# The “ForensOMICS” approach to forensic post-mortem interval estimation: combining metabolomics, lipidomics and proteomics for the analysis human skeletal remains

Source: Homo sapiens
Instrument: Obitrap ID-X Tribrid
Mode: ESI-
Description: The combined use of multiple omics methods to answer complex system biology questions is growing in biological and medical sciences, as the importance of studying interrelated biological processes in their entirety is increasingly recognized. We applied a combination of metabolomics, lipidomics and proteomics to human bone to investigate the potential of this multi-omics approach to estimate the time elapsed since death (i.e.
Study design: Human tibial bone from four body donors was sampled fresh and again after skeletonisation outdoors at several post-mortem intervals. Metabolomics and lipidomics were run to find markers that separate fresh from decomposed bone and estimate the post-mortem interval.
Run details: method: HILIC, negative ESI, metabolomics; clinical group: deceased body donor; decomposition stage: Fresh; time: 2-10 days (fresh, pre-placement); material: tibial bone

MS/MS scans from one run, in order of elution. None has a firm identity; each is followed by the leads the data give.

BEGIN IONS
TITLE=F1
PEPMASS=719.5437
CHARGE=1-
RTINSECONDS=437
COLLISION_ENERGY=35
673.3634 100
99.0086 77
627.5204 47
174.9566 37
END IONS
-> Tentative composition C43H75O8-. Much of the strong signal is not assigned to this ion.

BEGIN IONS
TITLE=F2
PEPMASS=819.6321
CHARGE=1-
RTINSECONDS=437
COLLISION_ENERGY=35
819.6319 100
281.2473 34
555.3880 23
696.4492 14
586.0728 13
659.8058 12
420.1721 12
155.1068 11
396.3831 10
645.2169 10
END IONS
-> The ion is C49H87O9-. A better scan would help confirm this.

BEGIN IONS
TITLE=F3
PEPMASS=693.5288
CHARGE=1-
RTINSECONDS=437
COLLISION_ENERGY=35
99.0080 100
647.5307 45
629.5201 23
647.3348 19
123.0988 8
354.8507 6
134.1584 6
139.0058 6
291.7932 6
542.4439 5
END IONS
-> Ion C41H73O8-, likely [M-H]- of C41H74O8; structure open. A better scan would help confirm this. (p = 0.86).
Peaks: 99.0080 C4H3O3-

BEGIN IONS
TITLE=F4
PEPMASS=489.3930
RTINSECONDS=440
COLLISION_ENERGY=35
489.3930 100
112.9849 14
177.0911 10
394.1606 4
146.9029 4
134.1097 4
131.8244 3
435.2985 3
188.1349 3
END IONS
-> The ion is C31H53O4-. A better scan would help confirm this.

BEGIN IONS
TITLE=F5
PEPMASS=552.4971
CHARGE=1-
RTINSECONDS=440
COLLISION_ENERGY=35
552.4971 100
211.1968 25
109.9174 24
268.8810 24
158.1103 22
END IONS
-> The ion is C34H66NO4-. Another ion of the same compound would help confirm this.

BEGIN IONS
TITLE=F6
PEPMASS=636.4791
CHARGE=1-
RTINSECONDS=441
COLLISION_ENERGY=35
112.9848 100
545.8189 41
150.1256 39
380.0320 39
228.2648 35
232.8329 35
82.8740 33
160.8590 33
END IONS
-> The ion is C35H67NNaO7-. Another ion of the same compound would help confirm this. Much of the strong signal is not assigned to this ion.

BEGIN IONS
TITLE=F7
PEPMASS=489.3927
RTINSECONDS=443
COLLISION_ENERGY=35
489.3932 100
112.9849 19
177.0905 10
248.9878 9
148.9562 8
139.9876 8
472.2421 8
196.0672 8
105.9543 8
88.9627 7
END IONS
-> Tentative composition C31H53O4-. A better scan would help confirm this.

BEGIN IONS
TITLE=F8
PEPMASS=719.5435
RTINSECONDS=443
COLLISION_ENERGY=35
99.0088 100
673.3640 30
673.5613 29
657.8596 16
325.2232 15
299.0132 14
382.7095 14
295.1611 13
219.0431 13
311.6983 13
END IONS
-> Tentative composition C43H75O8-.

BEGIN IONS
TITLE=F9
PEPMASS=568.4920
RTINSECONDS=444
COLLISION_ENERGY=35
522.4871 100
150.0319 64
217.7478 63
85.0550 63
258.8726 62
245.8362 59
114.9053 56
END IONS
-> Tentative composition C34H66NO5-. A better scan would help confirm this. Much of the strong signal is not assigned to this ion.

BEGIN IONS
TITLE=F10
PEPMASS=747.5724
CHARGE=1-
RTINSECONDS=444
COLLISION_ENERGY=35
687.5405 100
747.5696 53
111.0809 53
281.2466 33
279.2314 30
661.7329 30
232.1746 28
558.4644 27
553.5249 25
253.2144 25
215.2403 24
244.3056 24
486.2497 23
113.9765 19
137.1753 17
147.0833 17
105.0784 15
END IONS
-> Tentative composition C45H79O8-. A better scan would help confirm this. Much of the strong signal is not assigned to this ion.

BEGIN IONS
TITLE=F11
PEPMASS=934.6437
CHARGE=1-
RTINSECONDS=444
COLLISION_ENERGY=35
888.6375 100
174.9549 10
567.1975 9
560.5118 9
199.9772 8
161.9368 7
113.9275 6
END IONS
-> Tentative composition C53H93NO10P-. A better scan would help confirm this. (p = 0.73).
Peaks: 560.5118 C33H71NO3P-; 888.6375 C52H91NO8P- (CH2O2 lost)

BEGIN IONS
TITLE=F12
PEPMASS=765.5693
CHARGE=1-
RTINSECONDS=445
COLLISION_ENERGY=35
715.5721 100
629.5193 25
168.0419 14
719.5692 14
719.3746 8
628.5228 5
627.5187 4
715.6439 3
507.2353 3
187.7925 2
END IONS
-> Tentatively the lipid SM 36:1;O2 (C41H83N2O6P, [M+Cl]-). (p = 0.64)

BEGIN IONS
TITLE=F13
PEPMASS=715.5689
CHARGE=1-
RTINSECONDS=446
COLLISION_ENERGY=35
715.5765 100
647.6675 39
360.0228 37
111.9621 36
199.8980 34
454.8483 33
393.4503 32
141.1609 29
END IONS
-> Tentative composition C40H80N2O6P-. Another ion of the same compound would help confirm this. Much of the strong signal is not assigned to this ion.

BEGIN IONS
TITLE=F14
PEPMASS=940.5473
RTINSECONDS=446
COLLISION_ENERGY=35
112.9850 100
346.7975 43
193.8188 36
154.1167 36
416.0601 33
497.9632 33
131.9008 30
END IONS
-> Tentative composition C52H78NO14-. A better scan would help confirm this. Much of the strong signal is not assigned to this ion.

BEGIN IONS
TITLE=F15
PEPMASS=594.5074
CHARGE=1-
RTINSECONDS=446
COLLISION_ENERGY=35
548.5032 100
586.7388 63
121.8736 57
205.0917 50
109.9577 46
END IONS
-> Tentative composition C36H68NO5-.
